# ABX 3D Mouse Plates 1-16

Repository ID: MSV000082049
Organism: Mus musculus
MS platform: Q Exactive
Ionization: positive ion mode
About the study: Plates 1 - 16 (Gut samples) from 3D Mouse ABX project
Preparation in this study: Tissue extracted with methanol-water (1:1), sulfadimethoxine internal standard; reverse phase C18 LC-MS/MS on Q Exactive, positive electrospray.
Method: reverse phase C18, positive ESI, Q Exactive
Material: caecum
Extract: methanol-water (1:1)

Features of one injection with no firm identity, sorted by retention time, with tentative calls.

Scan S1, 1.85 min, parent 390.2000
215.1400/0.05; 196.1446/0.06 = C10H18N3O+ loss of C8H11NaO4; 150.0592/0.07; 147.1130/0.42 = C6H15N2O2+; 136.0760/0.07 = C8H10NO+; 130.1064/0.05; 130.0863/0.33 = C6H12NO2+; 129.1021/0.54 = C6H13N2O+; 129.0654/0.04 = C5H9N2O2+; 123.0892/0.04 = C5H12N2Na+
120.0809/0.30 = C8H10N+; 116.0705/0.06 = C5H10NO2+; 110.1296/0.05; 110.0713/0.45 = C5H8N3+; 104.0531/0.08; 86.0965/1.00 = C5H12N+; 84.0809/0.50 = C5H10N+; 84.0447/0.09 = C4H6NO+; 74.0605/0.10 = C3H8NO+; 72.0812/0.49 = C4H10N+
70.0655/0.30 = C4H8N+; 69.0704/0.06 = C5H9+; 60.0448/0.08 = C2H6NO+; 56.0501/0.09 = C3H6N+
Tentative composition C18H29N3NaO5+. Another ion of the same compound would help confirm this. (p = 0.79)

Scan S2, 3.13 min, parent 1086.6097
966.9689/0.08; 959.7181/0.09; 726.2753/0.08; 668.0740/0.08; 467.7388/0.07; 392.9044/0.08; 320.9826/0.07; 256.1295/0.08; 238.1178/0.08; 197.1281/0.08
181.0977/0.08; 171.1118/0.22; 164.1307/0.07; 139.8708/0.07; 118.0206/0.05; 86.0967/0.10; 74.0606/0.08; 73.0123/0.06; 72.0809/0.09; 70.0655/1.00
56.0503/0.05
Small ions: 86.0967 C5H12N+, 74.0606 C3H8NO+, 72.0809 C4H10N+, 70.0655 C4H8N+. Often a marker: 70.0655 (proline immonium); isomers are possible. No confident formula. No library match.

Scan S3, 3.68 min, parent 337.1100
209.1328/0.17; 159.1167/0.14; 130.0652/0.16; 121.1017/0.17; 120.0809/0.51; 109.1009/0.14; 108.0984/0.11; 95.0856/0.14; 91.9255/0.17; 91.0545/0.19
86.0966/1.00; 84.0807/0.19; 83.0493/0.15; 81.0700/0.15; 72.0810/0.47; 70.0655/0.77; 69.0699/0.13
Small ions: 159.1167 C12H15+, 130.0652 C9H8N+, 121.1017 C9H13+, 120.0809 C8H10N+, 109.1009 C8H13+, 95.0856 C7H11+, 91.0545 C7H7+, 86.0966 C5H12N+, 84.0807 C5H10N+, 83.0493 C5H7O+, 81.0700 C6H9+, 72.0810 C4H10N+, 70.0655 C4H8N+, 69.0699 C5H9+. Often a marker: 130.0652 (indole methylene), 120.0809 (phenylalanine immonium), 91.0545 (benzyl or tropylium); isomers are possible. No confident formula. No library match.

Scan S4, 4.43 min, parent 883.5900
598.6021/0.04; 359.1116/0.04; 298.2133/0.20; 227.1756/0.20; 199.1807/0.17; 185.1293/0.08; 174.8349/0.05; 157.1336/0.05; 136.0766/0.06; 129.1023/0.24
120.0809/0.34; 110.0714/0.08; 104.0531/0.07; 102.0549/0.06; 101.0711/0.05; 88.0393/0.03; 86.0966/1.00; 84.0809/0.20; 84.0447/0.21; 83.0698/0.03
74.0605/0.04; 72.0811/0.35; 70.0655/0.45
Small ions: 157.1336 C8H17N2O+, 129.1023 C6H13N2O+, 120.0809 C8H10N+, 110.0714 C5H8N3+, 102.0549 C4H8NO2+, 86.0966 C5H12N+, 84.0809 C5H10N+, 84.0447 C4H6NO+, 72.0811 C4H10N+, 70.0655 C4H8N+. Often a marker: 120.0809 (phenylalanine immonium), 86.0966 (leucine or isoleucine immonium), 84.0809 (lysine or pipecolate immonium); isomers are possible. No confident formula. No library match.

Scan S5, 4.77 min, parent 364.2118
347.2758/0.19; 346.2736/0.64; 346.2023/0.50 = C20H28NO4+ loss of H2O; 345.2908/0.10; 328.1919/0.10 = C20H26NO3+ loss of 2 H2O; 322.2013/0.09 = C18H28NO4+ loss of C2H2O; 304.1896/0.27; 292.2273/0.23 = C18H30NO2+ loss of C2O3; 286.1810/0.21 = C18H24NO2+ loss of C2H6O3; 275.2016/0.11 = C18H27O2+ loss of C2H3NO3
257.1899/0.10 = C18H25O+ loss of C2H5NO4; 208.0973/0.54 = C11H14NO3+ loss of C9H16O2; 206.1180/0.09 = C12H16NO2+ loss of C8H14O3; 196.0966/0.60 = C10H14NO3+ loss of C10H16O2; 178.0859/0.20 = C10H12NO2+ loss of C10H18O3; 166.0860/0.43 = C9H12NO2+ loss of C11H18O3; 154.0864/0.69 = C8H12NO2+; 151.1115/0.22 = C10H15O+; 151.0752/0.36 = C9H11O2+; 136.0758/0.21 = C8H10NO+
123.1168/0.22 = C9H15+; 95.0858/0.19 = C7H11+; 93.0699/0.10 = C7H9+; 83.0858/0.10 = C6H11+; 81.0700/0.21 = C6H9+; 72.0811/1.00 = C4H10N+; 70.0654/0.55 = C4H8N+; 69.0702/0.11 = C5H9+
Ion C20H30NO5+, likely [M+H]+ of C20H29NO5; structure open. (p = 0.72)

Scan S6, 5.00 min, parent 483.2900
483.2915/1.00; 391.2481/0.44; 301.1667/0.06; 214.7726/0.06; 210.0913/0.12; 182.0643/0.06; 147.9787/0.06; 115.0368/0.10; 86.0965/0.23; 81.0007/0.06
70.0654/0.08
Small ions: 86.0965 C5H12N+, 70.0654 C4H8N+. Often a marker: 86.0965 (leucine or isoleucine immonium), 70.0654 (proline immonium); isomers are possible. No confident formula. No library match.

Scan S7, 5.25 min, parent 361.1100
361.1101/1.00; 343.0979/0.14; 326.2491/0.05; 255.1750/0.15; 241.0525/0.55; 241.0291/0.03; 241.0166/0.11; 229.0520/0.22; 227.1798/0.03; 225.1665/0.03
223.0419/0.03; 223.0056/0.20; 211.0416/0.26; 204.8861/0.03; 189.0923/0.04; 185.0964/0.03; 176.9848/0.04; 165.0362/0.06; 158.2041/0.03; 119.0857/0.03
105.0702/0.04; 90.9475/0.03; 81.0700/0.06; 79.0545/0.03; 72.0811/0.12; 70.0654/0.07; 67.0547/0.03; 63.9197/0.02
Small ions: 119.0857 C9H11+, 105.0702 C8H9+, 81.0700 C6H9+, 79.0545 C6H7+, 72.0811 C4H10N+, 70.0654 C4H8N+, 67.0547 C5H7+. Tentative formulas, best first: C22H18ClN2O+ (score 0.50, explains 74%). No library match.

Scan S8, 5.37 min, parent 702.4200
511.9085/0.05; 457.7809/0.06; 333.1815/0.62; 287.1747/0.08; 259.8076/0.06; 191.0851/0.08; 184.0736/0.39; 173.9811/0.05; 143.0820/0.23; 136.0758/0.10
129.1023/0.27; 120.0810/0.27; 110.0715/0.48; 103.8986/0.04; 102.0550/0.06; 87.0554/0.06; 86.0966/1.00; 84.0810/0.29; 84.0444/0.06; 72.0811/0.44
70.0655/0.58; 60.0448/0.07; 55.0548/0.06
Small ions: 143.0820 C6H11N2O2+, 136.0758 C8H10NO+, 129.1023 C6H13N2O+, 120.0810 C8H10N+, 110.0715 C5H8N3+, 102.0550 C4H8NO2+, 87.0554 C3H7N2O+, 86.0966 C5H12N+, 84.0810 C5H10N+, 84.0444 C4H6NO+, 72.0811 C4H10N+, 70.0655 C4H8N+, 60.0448 C2H6NO+, 55.0548 C4H7+. Often a marker: 120.0810 (phenylalanine immonium), 110.0715 (histidine immonium), 84.0810 (lysine or pipecolate immonium); isomers are possible. No confident formula. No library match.

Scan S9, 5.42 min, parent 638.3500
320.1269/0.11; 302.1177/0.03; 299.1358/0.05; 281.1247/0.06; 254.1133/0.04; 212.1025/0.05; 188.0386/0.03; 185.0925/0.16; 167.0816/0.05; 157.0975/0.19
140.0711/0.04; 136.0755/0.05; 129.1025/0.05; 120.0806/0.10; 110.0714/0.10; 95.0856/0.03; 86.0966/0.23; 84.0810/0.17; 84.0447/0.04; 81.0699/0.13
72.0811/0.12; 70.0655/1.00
Small ions: 157.0975 C7H13N2O2+, 129.1025 C6H13N2O+, 120.0806 C8H10N+, 110.0714 C5H8N3+, 86.0966 C5H12N+, 84.0810 C5H10N+, 81.0699 C6H9+, 72.0811 C4H10N+, 70.0655 C4H8N+. Often a marker: 86.0966 (leucine or isoleucine immonium), 84.0810 (lysine or pipecolate immonium), 70.0655 (proline immonium); isomers are possible. No confident formula. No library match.

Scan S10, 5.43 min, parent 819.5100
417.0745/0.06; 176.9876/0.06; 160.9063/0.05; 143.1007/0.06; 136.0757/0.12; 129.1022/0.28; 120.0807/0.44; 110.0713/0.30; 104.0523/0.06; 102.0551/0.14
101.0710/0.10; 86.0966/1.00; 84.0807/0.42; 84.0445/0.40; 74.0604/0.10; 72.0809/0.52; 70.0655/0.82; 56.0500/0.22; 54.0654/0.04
Small ions: 136.0757 C8H10NO+, 129.1022 C6H13N2O+, 120.0807 C8H10N+, 110.0713 C5H8N3+, 102.0551 C4H8NO2+, 101.0710 C4H9N2O+, 86.0966 C5H12N+, 84.0807 C5H10N+, 84.0445 C4H6NO+, 74.0604 C3H8NO+, 72.0809 C4H10N+, 70.0655 C4H8N+, 56.0500 C3H6N+. Often a marker: 120.0807 (phenylalanine immonium), 110.0713 (histidine immonium), 86.0966 (leucine or isoleucine immonium); isomers are possible. No confident formula. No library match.

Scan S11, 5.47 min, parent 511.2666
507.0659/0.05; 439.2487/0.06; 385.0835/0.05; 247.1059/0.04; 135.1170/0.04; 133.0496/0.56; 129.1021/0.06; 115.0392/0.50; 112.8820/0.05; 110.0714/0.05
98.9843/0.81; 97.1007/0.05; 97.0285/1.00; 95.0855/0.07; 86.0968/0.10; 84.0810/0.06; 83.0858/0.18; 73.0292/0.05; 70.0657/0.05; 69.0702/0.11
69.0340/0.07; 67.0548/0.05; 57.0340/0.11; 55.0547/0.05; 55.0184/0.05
Small ions: 133.0496 C5H9O4+, 129.1021 C6H13N2O+, 115.0392 C5H7O3+, 97.0285 C5H5O2+, 95.0855 C7H11+, 86.0968 C5H12N+, 84.0810 C5H10N+, 83.0858 C6H11+, 70.0657 C4H8N+, 69.0702 C5H9+, 69.0340 C4H5O+, 57.0340 C3H5O+, 55.0184 C3H3O+. No confident formula. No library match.

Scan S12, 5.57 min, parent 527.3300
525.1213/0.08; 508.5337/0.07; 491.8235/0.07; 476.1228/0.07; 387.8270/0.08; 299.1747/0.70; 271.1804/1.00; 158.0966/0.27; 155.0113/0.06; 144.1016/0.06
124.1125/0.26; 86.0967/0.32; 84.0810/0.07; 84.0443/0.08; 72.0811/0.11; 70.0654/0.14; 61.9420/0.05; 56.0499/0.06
Tentative formulas, best first: C31H47N2O3S+ (score 0.64, explains 74%). If right, neutral C31H46N2O3S, [M+H]+. Under C31H47N2O3S+: fragment formulas: 299.1747 C18H23N2O2+, 271.1804 C17H23N2O+, 158.0966 C11H12N+, 144.1016 C7H14NO2+, 124.1125 C8H14N+, 86.0967 C5H12N+, 84.0810 C5H10N+, 84.0443 C4H6NO+, 72.0811 C4H10N+, 70.0654 C4H8N+, 56.0499 C3H6N+. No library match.

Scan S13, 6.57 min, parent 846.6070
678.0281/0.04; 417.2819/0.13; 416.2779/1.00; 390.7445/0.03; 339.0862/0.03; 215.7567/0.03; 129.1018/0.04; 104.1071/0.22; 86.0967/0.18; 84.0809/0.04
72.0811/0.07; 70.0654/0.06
Small ions: 104.1071 C5H14NO+, 86.0967 C5H12N+, 72.0811 C4H10N+, 70.0654 C4H8N+. Often a marker: 104.1071 (choline), 86.0967 (leucine or isoleucine immonium); isomers are possible. No confident formula. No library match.

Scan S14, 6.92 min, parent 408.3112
408.3102/0.30 = C24H42NO4+ (precursor); 390.3024/0.24; 372.2917/0.22; 354.2781/0.07 = C24H36NO+ loss of 3 H2O; 308.9184/0.05; 282.2529/0.05; 256.0535/0.06; 237.1702/0.06; 191.1083/0.09; 187.0374/0.05
182.0816/1.00 = C9H12NO3+; 176.0715/0.08 = C10H10NO2+; 169.9991/0.06; 169.0262/0.36; 164.0713/0.13 = C9H10NO2+; 151.0755/0.56 = C9H11O2+; 135.1167/0.06 = C10H15+; 123.1168/0.09 = C9H15+; 121.1022/0.08 = C9H13+; 113.0001/0.38
109.1013/0.07 = C8H13+; 97.1014/0.08 = C7H13+; 95.0856/0.25 = C7H11+; 93.0701/0.06 = C7H9+; 83.0858/0.07 = C6H11+; 81.0702/0.11 = C6H9+; 69.0702/0.11 = C5H9+; 67.0546/0.06 = C5H7+
Tentative composition C24H42NO4+. (p = 0.86)

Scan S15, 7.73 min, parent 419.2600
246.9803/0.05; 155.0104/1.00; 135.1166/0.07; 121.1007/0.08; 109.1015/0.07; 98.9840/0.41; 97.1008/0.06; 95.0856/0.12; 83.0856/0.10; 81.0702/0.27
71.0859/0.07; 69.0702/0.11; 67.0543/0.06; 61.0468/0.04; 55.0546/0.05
Small ions: 135.1166 C10H15+, 121.1007 C9H13+, 109.1015 C8H13+, 97.1008 C7H13+, 95.0856 C7H11+, 83.0856 C6H11+, 81.0702 C6H9+, 71.0859 C5H11+, 69.0702 C5H9+, 67.0543 C5H7+, 55.0546 C4H7+. No confident formula. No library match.

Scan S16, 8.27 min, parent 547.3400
447.2046/0.06; 281.0780/0.68 = C10H18O7P+; 225.0522/0.06 = C7H14O6P+; 211.0368/0.10 = C6H12O6P+; 193.0264/0.10 = C6H10O5P+; 159.8343/0.05; 155.0105/1.00 = C3H8O5P+; 145.0857/0.53 = C7H13O3+; 137.0001/0.28 = C3H6O4P+; 111.1172/0.05 = C8H15+
109.1013/0.18 = C8H13+; 104.1071/0.19; 98.9842/0.09 = H4O4P+; 97.1015/0.18 = C7H13+; 95.0857/0.33 = C7H11+; 93.0702/0.06 = C7H9+; 89.0605/0.05; 83.0854/0.09 = C6H11+; 81.0700/0.32 = C6H9+; 71.0495/0.26 = C4H7O+
69.0698/0.07 = C5H9+; 67.0546/0.18 = C5H7+; 57.0340/0.10 = C3H5O+; 56.9029/0.04; 55.0547/0.06 = C4H7+; 50.9911/0.04
Ion C28H52O8P+, likely [M+H]+ of C28H51O8P; structure open. Likely class: Glycerophospholipids. (p = 0.85)

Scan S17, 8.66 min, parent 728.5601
634.2304/0.08; 390.2765/0.12 = C20H41NO4P+; 365.3066/0.27 = C23H41O3+; 340.2942/0.13; 339.2892/1.00 = C21H39O3+; 292.2988/0.08; 280.0493/0.06; 228.9904/0.07 = C8H6O6P+; 210.0071/0.07; 184.0743/0.12 = C5H15NO4P+
146.9819/0.10; 135.9884/0.06; 135.1172/0.08 = C10H15+; 128.1439/0.06 = C8H18N+; 121.1016/0.09 = C9H13+; 109.1012/0.10 = C8H13+; 97.1011/0.14 = C7H13+; 97.0646/0.07 = C6H9O+; 95.0855/0.34 = C7H11+; 93.0698/0.09 = C7H9+
86.0964/0.09 = C5H12N+; 83.0855/0.09 = C6H11+; 83.0489/0.05 = C5H7O+; 81.0701/0.08 = C6H9+; 69.0702/0.12 = C5H9+; 67.0545/0.11 = C5H7+; 59.0496/0.07 = C3H7O+; 57.0339/0.09 = C3H5O+
Tentative composition C41H79NO7P+. Likely class: Glycerophospholipids. (p = 0.87)

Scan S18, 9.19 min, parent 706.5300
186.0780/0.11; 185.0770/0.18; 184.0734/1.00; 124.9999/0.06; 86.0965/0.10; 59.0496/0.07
Small ions: 86.0965 C5H12N+, 59.0496 C3H7O+. No confident formula. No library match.

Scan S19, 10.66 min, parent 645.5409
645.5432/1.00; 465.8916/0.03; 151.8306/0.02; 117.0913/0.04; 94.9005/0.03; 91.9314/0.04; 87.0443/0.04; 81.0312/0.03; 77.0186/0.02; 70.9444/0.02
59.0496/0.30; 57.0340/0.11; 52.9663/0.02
Small ions: 117.0913 C6H13O2+, 87.0443 C4H7O2+, 59.0496 C3H7O+, 57.0340 C3H5O+. Tentative formulas, best first: C36H73N2O7+ (score 0.24, explains 50%). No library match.

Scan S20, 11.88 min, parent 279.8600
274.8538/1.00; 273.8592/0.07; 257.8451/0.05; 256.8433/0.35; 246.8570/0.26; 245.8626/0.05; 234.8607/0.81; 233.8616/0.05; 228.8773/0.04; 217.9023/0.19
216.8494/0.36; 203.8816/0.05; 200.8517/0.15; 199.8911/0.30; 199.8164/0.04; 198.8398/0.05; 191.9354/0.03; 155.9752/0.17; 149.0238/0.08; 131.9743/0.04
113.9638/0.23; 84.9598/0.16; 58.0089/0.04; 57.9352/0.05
Reads as inorganic or metal-containing ion. (p = 0.80)
